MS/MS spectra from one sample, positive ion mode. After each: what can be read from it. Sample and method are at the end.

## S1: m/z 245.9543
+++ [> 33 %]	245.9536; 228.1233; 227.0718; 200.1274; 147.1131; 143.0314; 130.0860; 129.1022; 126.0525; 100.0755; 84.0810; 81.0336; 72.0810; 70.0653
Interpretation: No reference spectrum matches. No confident formula. Eluted at 0.3 min.

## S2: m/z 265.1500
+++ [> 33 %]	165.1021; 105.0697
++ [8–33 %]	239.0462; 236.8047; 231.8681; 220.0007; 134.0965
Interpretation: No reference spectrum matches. No confident formula. Small ions: 134.0965 C9H12N+. Eluted at 0.8 min.

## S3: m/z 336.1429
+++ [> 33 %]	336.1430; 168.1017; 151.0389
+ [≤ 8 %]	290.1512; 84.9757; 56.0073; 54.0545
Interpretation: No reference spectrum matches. Tentative formulas, best first: C17H22NO6+ (76% of fragment height). Eluted at 2.4 min.

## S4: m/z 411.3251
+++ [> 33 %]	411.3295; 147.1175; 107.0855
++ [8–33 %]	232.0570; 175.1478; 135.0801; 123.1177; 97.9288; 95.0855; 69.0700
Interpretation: Ion formula probably C28H43O2+. Eluted at 4.9 min.
Ranked candidates: C=C(CCC(C)(O)C1CCC2C3CCC4=CC(=O)C=CC4(C)C3CCC21C)C(C)C as [M+H]+, p=0.11; 4-carboxyzymosterol, CC(C)=CCCC(C)C1CCC2C3=C(CCC21C)C1(C)CCC(O)C(C(=O)O)C1CC3 as [M+H-H2O]+, p=0.05; C=C(CCC(=C)C1CC(O)C2C3=CCC4CC(=O)CCC4(C)C3CCC12C)C(C)C as [M+H]+, p=0.05; none of these, p=0.79
Peaks: m/z 69.0700 C5H9+; m/z 95.0855 C7H11+; m/z 107.0855 C8H11+; m/z 123.1177 C9H15+; m/z 135.0801 C9H11O+; m/z 147.1175 C11H15+; m/z 175.1478 C13H19+; m/z 411.3295 C28H43O2+ precursor

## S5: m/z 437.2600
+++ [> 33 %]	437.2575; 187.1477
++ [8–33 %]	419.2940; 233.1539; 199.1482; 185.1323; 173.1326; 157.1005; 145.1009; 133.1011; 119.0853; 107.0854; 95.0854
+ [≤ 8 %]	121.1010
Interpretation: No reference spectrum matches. Tentative formulas, best first: C28H38O2P+ (88% of fragment height); C18H37N4O8+ (88% of fragment height). Small ions: 173.1326 C13H17+, 157.1005 C12H13+, 145.1009 C11H13+, 133.1011 C10H13+, 121.1010 C9H13+, 119.0853 C9H11+, 107.0854 C8H11+, 95.0854 C7H11+. Eluted at 5.2 min.

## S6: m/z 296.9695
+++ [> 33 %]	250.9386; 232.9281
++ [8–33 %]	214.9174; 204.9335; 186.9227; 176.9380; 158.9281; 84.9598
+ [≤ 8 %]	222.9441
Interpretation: Likely inorganic or metal-containing ion. Eluted at 12.0 min.

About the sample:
Organism: Rattus
Mass spectrometer: Q Exactive
Preparation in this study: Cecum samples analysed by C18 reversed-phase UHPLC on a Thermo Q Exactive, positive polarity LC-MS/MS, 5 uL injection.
Material: cecum
Method: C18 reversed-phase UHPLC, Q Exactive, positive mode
Data set: SEED - Rat Cecum
